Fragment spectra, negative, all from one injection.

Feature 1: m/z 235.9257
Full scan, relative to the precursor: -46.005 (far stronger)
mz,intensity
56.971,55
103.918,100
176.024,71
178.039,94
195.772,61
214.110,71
Reads as inorganic or metal-containing ion. A better scan would help confirm this. (p = 0.78). Observed at 1.9 min. Energy setting: 21.5.

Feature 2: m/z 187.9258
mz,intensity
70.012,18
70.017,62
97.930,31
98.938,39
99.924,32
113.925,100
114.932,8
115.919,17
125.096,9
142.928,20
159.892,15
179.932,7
Reads as inorganic or metal-containing ion. (p = 0.80). Observed at 1.9 min. Energy setting: 21.5.

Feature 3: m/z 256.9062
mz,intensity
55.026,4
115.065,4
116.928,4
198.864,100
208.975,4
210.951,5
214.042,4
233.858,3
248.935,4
Reads as inorganic or metal-containing ion. A better scan would help confirm this. (p = 0.78). Observed at 1.9 min. Energy setting: 21.5.

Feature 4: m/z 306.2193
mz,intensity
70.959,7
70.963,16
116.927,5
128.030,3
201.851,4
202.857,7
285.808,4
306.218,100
Best ion formula, uncertain: C16H33O3S-. The selected precursor is its M+1 isotope peak. Observed at 2.0 min. Energy setting: 21.5.

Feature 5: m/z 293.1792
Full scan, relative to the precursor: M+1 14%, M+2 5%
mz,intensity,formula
96.959,1,HO4S-
236.105,1,
293.179,100,C14H29O4S- (precursor)
Ion C14H29O4S-, likely [M-H]- of C14H30O4S; structure open. Class: Organic sulfuric acids and derivatives. (p = 0.98). Observed at 2.0 min. Energy setting: 21.5.
Possible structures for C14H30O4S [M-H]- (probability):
- 0.30 Myristyl sulfate, CCCCCCCCCCCCCCOS(=O)(=O)O
- 0.28 sodium-tetradecyl-sulfate, CCCCC(CC)CCC(CC(C)C)OS(=O)(=O)O
- 0.42 none of these

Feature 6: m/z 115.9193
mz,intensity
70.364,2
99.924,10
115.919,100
Reads as inorganic or metal-containing ion. A better scan would help confirm this. (p = 0.78). Observed at 2.0 min. Energy setting: 21.5.

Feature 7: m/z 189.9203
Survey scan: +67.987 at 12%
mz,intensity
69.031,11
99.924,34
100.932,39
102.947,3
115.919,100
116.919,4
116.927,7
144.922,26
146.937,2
Reads as inorganic or metal-containing ion. (p = 0.80). Observed at 2.0 min. Energy setting: 21.5.

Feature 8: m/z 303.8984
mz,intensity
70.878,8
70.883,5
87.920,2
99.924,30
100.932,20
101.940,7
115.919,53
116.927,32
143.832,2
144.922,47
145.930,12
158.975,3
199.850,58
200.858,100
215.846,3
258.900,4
Reads as inorganic or metal-containing ion. (p = 0.80). Observed at 2.0 min. Energy setting: 21.5.

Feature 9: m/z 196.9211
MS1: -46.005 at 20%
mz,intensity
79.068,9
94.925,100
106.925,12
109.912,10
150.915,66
Reads as inorganic or metal-containing ion. A better scan would help confirm this. (p = 0.78). Observed at 2.0 min. Energy setting: 21.5.

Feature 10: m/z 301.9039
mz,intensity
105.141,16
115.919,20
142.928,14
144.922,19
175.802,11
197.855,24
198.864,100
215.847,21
Reads as inorganic or metal-containing ion. (p = 0.80). Observed at 2.0 min. Energy setting: 21.5.

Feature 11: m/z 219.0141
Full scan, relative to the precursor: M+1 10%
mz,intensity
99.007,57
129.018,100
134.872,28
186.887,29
Best ion formula, uncertain: C7H7O8-. A better scan would help confirm this. Observed at 2.0 min. Energy setting: 21.5.

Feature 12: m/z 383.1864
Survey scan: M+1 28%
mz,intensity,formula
108.020,77,
117.127,4,
120.020,8,
219.155,7,
219.175,100,C15H23O-
276.807,4,
283.901,4,
286.041,4,
Best ion formula, uncertain: C23H27O5-. (p = 0.78). Observed at 2.0 min. Energy setting: 21.5.

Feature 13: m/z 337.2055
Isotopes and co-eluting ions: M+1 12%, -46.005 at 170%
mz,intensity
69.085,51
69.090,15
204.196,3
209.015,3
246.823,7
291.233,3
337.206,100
Best ion formula, uncertain: C16H33O5S-. This ion alone may not settle the call. Observed at 2.0 min. Energy setting: 21.5.

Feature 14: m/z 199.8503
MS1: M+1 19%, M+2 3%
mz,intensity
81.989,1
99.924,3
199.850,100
Reads as inorganic or metal-containing ion. A better scan would help confirm this. (p = 0.78). Observed at 2.0 min. Energy setting: 21.5.

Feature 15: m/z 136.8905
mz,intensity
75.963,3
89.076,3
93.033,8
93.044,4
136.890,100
Reads as inorganic or metal-containing ion. A better scan would help confirm this. (p = 0.78). Observed at 2.1 min. Energy setting: 21.5.

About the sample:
Organism or sample type: Solanum lycopersicum
Acquired on: Thermo Q Exactive Plus Orbitrap
Material: roots
Strain: Moneymaker
Extract: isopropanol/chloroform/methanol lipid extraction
Method: C30 reversed phase, negative mode
Treatment: hypoxia (48 h waterlogging)
Sample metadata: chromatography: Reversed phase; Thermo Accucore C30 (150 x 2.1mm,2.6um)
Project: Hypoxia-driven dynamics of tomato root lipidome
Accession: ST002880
